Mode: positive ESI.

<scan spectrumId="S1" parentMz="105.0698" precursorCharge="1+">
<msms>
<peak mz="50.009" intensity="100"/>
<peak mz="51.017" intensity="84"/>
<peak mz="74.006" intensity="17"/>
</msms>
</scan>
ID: The ion is C8H9+. Much of the strong signal is not assigned to this ion. tR 1.4 min.

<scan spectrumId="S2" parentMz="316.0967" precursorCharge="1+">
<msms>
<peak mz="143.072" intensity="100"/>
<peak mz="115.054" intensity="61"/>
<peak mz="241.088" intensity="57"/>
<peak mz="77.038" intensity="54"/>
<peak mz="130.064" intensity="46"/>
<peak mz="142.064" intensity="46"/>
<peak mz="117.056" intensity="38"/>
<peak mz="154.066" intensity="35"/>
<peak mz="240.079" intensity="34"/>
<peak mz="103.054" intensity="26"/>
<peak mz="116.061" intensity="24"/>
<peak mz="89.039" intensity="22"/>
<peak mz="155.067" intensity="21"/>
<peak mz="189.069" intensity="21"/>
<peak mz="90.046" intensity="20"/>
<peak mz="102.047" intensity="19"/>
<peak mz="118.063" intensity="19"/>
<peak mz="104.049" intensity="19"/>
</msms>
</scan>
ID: By mass alone: 103.054 C8H7+, 89.039 C7H5+. Candidate ion formulas, none certain: C20H14NO3+ 0.46; C17H15FNO4+ 0.30. tR 1.5 min.

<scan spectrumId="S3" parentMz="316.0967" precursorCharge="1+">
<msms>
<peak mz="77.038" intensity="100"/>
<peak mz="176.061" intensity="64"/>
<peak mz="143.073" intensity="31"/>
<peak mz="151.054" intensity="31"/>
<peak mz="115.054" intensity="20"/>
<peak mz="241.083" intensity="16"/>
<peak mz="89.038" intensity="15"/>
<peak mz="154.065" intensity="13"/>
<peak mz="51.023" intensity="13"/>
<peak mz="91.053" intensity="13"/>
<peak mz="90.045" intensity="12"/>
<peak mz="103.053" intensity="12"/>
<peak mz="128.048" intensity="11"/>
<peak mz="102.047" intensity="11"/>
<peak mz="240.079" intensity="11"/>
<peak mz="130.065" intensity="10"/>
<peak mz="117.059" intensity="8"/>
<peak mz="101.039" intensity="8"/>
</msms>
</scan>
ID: By mass alone: 130.065 C9H8N+, 115.054 C9H7+, 101.039 C8H5+. Candidate ion formulas, none certain: C17H15FNO4+ 0.48; C20H14NO3+ 0.37. tR 1.5 min.

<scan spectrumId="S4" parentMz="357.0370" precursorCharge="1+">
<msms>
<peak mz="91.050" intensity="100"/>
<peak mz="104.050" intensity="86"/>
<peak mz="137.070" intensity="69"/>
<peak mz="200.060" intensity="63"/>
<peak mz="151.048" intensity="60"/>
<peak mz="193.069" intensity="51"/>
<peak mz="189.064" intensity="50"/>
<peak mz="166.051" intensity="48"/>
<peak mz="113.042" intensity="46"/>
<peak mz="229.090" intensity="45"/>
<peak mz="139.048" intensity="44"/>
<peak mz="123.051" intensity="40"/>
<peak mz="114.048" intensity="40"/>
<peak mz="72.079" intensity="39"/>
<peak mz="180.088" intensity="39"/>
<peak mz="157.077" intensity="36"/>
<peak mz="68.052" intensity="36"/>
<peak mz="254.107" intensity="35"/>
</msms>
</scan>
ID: By mass alone: 104.050 C7H6N+, 72.079 C4H10N+. Candidate ion formulas, none certain: C13H13N2O8S+ 0.19. tR 1.5 min.

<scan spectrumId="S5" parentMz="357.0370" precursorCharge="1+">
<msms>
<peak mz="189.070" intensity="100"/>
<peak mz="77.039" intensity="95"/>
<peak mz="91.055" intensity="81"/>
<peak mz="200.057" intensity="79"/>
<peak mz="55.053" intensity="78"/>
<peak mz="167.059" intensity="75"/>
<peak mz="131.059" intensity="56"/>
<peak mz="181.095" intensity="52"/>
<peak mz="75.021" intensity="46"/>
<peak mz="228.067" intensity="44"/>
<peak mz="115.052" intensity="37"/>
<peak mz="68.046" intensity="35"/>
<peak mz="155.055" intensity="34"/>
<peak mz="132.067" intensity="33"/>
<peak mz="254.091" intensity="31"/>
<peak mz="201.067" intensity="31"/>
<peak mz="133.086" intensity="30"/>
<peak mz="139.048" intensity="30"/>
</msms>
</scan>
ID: By mass alone: 77.039 C6H5+, 55.053 C4H7+. tR 1.5 min.

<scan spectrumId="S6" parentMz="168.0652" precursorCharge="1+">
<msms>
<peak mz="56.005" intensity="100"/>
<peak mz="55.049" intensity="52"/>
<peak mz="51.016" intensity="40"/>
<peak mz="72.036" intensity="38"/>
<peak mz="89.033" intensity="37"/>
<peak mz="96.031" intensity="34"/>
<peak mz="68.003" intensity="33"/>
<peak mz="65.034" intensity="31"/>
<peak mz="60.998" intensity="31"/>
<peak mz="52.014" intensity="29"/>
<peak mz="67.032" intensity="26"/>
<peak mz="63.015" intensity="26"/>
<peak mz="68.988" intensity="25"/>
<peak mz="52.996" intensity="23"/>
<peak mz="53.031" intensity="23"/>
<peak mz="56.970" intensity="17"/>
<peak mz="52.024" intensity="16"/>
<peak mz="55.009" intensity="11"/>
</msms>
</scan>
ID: Tentative composition C8H10NO3+. Much of the strong signal is not assigned to this ion. tR 1.5 min.

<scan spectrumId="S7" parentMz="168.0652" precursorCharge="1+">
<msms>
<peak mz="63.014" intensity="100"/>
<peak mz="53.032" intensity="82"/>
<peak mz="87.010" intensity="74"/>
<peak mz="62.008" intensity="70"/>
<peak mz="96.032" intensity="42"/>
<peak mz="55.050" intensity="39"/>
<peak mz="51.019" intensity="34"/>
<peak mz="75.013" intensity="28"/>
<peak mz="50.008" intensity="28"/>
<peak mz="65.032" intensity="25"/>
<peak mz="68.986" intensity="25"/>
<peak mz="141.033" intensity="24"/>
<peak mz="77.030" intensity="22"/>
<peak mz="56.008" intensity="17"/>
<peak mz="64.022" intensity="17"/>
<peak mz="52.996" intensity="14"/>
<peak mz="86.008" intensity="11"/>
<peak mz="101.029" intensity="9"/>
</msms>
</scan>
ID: Tentative composition C8H10NO3+. A better scan would help confirm this. Much of the strong signal is not assigned to this ion. tR 1.5 min.

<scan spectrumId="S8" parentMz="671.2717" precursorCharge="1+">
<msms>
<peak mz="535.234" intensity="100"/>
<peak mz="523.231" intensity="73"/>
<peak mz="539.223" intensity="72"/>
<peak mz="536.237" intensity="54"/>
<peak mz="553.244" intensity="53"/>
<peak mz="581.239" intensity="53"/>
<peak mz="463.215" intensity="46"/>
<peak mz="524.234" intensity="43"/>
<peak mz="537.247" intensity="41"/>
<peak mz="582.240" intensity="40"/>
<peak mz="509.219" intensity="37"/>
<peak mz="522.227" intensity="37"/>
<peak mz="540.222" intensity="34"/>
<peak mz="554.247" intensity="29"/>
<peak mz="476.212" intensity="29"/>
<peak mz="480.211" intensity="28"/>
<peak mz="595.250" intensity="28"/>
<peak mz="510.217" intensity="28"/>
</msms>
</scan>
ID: Mass differences fit C6H10O5 to 509.219. tR 1.6 min.

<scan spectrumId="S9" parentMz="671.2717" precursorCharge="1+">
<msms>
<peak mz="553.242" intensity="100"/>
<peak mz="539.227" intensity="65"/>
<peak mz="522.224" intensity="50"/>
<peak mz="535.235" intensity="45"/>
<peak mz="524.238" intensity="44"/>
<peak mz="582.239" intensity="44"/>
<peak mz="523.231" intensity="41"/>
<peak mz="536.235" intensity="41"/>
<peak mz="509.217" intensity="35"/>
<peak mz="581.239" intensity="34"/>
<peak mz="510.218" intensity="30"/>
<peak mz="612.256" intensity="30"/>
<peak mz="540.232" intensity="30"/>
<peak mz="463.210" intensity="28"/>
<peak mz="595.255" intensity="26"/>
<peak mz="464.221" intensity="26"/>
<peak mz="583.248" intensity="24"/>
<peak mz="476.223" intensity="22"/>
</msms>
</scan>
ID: Mass differences fit C5H8O4 to 539.227, C6H10O5 to 509.217. tR 1.6 min.

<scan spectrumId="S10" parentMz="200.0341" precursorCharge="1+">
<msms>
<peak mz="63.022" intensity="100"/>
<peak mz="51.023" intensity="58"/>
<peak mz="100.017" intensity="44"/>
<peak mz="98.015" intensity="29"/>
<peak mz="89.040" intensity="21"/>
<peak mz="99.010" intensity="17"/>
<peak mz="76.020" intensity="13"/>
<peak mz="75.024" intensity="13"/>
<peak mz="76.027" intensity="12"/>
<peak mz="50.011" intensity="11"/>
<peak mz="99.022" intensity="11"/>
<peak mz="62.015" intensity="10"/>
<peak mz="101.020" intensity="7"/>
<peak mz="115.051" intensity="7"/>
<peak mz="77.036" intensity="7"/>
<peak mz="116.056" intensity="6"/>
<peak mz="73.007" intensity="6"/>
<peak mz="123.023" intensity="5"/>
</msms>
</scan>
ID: Ion C11H6NO3+, likely [M+H]+ of C11H5NO3; structure open. Estimated probability 0.75. tR 1.6 min.
Candidates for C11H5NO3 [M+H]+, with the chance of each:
benzo[f][1,2]benzoxazole-4,9-dione, O=C1c2ccccc2C(=O)c2oncc21: 33%
benzo[f][1,3]benzoxazole-4,9-dione, O=C1c2ccccc2C(=O)c2ocnc21: 11%
furo[3,2-g]quinoline-4,9-dione, O=C1c2cccnc2C(=O)c2occc21: 6%
other: 50%
Peak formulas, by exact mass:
63.022 C5H3+

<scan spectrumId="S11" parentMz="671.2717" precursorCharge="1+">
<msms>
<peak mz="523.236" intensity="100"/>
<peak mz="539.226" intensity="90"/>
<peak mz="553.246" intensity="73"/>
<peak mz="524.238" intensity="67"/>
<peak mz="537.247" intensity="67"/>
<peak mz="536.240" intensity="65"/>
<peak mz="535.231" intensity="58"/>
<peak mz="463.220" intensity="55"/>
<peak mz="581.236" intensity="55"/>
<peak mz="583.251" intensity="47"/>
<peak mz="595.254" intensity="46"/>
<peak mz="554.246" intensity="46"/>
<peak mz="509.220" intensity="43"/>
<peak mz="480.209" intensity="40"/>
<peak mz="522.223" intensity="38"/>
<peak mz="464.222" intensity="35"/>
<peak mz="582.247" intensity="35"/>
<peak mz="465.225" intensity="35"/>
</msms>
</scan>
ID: Mass differences fit C5H8O4 to 539.226, C6H10O5 to 509.220. tR 1.6 min.

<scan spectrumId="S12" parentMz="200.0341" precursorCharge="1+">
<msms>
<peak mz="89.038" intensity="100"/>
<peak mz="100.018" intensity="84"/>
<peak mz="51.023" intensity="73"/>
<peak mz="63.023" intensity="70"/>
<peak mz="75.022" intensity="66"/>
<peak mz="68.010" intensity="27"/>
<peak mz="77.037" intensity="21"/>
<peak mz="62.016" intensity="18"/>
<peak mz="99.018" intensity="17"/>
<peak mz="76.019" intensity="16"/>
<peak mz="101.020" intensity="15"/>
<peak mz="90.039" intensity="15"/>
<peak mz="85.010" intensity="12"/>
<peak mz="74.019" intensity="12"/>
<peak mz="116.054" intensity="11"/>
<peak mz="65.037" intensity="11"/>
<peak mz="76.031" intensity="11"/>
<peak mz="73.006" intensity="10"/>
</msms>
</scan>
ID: Ion C11H6NO3+, likely [M+H]+ of C11H5NO3; structure open. tR 1.6 min.

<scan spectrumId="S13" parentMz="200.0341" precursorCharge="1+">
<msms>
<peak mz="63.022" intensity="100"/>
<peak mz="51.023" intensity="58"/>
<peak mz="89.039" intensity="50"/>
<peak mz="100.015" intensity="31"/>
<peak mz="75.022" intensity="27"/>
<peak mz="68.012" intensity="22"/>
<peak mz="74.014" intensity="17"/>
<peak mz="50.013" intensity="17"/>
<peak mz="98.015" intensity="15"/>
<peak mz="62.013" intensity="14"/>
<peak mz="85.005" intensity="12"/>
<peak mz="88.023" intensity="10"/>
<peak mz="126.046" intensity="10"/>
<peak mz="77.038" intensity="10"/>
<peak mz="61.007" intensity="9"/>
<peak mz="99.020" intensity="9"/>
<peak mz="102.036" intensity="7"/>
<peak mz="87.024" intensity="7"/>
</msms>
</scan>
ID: Ion C11H6NO3+, likely [M+H]+ of C11H5NO3; structure open. Estimated probability 0.74. tR 1.6 min.
Candidates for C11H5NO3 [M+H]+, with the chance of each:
benzo[f][1,2]benzoxazole-4,9-dione, O=C1c2ccccc2C(=O)c2oncc21: 33%
benzo[f][1,3]benzoxazole-4,9-dione, O=C1c2ccccc2C(=O)c2ocnc21: 11%
furo[3,2-g]quinoline-4,9-dione, O=C1c2cccnc2C(=O)c2occc21: 6%
other: 50%
Peak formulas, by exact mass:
63.022 C5H3+
68.012 C3H2NO+

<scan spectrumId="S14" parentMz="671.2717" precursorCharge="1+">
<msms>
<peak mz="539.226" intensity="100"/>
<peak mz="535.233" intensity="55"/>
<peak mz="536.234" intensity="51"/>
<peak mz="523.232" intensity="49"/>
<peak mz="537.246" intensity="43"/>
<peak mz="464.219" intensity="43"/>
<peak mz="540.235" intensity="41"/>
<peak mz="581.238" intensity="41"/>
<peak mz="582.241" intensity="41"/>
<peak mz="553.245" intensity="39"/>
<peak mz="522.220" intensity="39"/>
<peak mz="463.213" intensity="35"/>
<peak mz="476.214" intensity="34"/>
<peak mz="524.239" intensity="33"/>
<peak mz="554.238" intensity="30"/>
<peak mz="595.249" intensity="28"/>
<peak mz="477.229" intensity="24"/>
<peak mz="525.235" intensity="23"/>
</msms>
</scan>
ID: Mass differences fit C5H8O4 to 539.226. Candidate ion formulas, none certain: C35H43O13+ 0.08. tR 1.6 min.

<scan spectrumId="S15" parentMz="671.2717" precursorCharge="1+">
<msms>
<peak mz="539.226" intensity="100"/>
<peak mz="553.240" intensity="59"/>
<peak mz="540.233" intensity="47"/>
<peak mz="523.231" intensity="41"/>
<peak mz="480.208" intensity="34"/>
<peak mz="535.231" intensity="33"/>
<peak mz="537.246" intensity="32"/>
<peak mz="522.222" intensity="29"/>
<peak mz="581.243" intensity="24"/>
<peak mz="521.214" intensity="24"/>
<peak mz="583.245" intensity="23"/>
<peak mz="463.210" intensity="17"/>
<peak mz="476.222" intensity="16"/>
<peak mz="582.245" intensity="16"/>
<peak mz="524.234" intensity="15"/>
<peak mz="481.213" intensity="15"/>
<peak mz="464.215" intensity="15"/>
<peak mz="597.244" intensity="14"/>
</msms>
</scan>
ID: Mass differences fit C5H8O4 to 539.226. tR 1.6 min.

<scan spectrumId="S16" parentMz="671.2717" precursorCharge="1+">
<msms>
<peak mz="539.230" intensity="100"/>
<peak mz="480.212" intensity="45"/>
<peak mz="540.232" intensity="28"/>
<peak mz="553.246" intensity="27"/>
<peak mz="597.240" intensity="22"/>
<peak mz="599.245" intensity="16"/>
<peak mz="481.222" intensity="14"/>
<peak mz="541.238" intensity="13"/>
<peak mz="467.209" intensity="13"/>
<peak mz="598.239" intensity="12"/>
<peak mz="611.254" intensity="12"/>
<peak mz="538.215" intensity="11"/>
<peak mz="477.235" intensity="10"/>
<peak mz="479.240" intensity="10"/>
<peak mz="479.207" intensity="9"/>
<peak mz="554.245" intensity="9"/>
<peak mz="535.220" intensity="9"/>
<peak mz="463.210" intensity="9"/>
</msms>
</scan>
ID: Mass differences fit C2H4O2 to 611.254, C5H8O4 to 539.230. tR 1.7 min.

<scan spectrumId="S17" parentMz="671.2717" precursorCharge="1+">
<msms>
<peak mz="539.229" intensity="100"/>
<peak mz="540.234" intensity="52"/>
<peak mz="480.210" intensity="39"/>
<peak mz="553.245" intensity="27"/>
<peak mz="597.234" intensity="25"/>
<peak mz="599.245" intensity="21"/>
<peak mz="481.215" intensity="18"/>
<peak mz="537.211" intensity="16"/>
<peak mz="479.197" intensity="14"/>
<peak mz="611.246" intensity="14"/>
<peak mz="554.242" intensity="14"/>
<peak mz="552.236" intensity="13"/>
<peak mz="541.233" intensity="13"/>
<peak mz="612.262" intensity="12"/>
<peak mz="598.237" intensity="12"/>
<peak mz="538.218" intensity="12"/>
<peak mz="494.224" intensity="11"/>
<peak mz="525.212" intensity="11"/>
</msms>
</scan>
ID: Mass differences fit C5H8O4 to 539.229, C6H10O4 to 525.212. tR 1.7 min.

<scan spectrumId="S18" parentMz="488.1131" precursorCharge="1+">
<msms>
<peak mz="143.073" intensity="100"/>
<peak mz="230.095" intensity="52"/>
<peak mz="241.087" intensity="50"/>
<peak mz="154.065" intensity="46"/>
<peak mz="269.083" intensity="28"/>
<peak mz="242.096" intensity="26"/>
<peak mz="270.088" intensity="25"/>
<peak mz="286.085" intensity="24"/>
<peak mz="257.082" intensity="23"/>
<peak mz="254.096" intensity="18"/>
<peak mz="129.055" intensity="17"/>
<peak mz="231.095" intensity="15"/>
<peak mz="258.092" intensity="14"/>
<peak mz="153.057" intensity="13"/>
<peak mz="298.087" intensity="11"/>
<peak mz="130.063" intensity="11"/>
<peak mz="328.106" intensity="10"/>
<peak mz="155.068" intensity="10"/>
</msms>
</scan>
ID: Candidate ion formulas, none certain: C18H22N3O13+ 0.22. tR 1.7 min.

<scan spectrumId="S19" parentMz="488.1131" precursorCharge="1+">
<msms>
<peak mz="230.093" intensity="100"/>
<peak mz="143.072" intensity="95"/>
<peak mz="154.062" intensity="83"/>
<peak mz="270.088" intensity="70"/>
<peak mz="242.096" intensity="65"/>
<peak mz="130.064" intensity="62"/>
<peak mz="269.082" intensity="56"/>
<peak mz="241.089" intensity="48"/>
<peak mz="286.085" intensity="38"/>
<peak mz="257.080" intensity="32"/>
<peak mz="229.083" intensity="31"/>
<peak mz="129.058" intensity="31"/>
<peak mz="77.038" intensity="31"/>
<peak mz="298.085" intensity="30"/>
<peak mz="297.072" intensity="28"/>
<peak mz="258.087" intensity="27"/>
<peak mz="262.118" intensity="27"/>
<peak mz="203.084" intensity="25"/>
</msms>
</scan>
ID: Candidate ion formulas, none certain: C18H22N3O13+ 0.21; C30H18NO6+ 0.12. tR 1.7 min.

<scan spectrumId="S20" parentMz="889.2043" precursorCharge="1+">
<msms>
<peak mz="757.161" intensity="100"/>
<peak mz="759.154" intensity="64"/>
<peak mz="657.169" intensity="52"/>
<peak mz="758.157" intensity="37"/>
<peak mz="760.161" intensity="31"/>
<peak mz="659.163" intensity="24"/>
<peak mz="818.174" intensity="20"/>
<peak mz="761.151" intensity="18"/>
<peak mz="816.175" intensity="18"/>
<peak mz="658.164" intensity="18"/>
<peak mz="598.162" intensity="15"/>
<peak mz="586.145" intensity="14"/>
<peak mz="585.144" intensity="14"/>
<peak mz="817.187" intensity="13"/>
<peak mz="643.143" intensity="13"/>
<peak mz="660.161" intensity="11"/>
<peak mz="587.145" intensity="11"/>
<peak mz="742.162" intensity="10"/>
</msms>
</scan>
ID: Mass differences fit C5H7NO3 to 760.161, C5H8O4 to 757.161. tR 1.7 min.

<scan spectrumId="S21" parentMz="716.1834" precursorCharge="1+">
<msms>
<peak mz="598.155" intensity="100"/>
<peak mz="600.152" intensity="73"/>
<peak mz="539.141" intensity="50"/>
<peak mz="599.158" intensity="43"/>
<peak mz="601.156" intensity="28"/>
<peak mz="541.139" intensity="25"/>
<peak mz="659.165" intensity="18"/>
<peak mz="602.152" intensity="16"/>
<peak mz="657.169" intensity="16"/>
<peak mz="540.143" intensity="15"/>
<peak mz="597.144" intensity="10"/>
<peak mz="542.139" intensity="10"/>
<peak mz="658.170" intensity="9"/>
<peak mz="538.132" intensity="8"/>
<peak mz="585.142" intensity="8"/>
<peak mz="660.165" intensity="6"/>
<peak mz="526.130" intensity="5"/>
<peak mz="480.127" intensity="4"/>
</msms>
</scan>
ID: Candidate ion formulas, none certain: C33H34NO17+ 0.21. tR 1.8 min.

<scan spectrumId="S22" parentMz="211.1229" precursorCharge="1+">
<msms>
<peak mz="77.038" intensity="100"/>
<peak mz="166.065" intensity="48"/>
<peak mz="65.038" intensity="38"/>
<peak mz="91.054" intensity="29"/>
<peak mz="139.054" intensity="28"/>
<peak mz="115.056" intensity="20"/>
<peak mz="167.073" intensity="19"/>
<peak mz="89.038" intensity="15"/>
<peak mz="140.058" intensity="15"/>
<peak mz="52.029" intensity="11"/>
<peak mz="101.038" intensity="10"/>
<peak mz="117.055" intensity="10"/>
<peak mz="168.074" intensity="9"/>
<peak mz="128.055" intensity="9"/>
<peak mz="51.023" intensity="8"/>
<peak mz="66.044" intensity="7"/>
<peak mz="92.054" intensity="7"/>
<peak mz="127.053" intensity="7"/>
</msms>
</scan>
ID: Ion C14H15N2+, likely [M+H]+ of C14H14N2; structure open. Estimated probability 0.86. tR 1.8 min.
Candidates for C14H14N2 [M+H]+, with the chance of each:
N,N-diphenylaziridin-1-amine, c1ccc(N(c2ccccc2)N2CC2)cc1: 7%
2-ethenyl-1,1-diphenylhydrazine, C=CNN(c1ccccc1)c1ccccc1: 5%
other: 88%
Peak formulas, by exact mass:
51.023 C4H3+
65.038 C5H5+
77.038 C6H5+
89.038 C7H5+
91.054 C7H7+
101.038 C8H5+
127.053 C10H7+
139.054 C11H7+
166.065 C12H8N+

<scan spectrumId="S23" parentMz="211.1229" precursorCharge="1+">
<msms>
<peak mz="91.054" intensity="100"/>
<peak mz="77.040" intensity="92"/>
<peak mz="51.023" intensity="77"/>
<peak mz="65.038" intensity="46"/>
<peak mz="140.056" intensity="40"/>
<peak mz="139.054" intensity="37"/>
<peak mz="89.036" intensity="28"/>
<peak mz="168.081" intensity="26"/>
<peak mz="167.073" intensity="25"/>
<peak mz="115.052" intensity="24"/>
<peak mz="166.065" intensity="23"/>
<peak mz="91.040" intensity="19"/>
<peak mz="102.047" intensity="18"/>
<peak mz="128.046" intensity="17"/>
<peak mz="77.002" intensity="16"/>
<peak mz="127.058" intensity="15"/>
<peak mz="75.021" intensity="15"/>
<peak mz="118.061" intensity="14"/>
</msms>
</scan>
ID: Ion C14H15N2+, likely [M+H]+ of C14H14N2; structure open. Estimated probability 0.85. tR 1.8 min.
Candidates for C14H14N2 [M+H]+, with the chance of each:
N,N-diphenylaziridin-1-amine, c1ccc(N(c2ccccc2)N2CC2)cc1: 7%
2-ethenyl-1,1-diphenylhydrazine, C=CNN(c1ccccc1)c1ccccc1: 5%
other: 88%
Peak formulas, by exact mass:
51.023 C4H3+
65.038 C5H5+
77.040 C6H5+
91.054 C7H7+
139.054 C11H7+
166.065 C12H8N+
168.081 C12H10N+

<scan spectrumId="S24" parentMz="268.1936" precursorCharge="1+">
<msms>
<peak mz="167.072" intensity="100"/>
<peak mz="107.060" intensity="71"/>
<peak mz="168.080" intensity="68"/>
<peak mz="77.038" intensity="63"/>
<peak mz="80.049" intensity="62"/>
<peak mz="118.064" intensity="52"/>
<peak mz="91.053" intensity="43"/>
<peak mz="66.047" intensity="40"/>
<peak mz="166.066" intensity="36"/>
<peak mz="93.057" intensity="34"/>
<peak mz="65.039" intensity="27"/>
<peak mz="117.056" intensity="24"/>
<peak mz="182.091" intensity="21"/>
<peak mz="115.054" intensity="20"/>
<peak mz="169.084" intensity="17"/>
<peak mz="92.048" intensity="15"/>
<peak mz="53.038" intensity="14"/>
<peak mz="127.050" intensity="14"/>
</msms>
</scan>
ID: By mass alone: 65.039 C5H5+. tR 1.8 min.

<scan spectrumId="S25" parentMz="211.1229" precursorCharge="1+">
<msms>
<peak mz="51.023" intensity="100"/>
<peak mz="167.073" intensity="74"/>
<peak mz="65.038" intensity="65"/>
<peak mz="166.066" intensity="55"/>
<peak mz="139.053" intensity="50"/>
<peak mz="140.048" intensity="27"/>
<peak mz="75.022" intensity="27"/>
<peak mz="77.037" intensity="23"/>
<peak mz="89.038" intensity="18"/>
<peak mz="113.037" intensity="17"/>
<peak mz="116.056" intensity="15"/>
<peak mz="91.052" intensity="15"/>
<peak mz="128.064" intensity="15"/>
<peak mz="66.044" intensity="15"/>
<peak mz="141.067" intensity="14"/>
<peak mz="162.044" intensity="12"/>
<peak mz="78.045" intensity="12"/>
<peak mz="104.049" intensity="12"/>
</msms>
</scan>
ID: Ion C14H15N2+, likely [M+H]+ of C14H14N2; structure open. Estimated probability 0.86. tR 1.8 min.
Candidates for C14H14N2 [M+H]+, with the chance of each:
N,N-diphenylaziridin-1-amine, c1ccc(N(c2ccccc2)N2CC2)cc1: 7%
2-ethenyl-1,1-diphenylhydrazine, C=CNN(c1ccccc1)c1ccccc1: 5%
other: 88%
Peak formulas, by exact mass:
51.023 C4H3+
65.038 C5H5+
77.037 C6H5+
89.038 C7H5+
91.052 C7H7+
104.049 C7H6N+
113.037 C9H5+
139.053 C11H7+
140.048 C10H6N+
166.066 C12H8N+

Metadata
Organism or sample type: Antarctic bacteria
Mass spectrometer: Agilent QTOF
Preparation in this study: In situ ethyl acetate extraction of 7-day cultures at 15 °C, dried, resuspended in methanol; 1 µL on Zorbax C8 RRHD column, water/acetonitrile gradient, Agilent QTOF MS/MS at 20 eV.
Sample metadata: medium: YES
Data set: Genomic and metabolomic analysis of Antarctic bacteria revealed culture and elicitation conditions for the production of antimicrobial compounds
Keywords: Metabolome, Antarctic, Bacteria
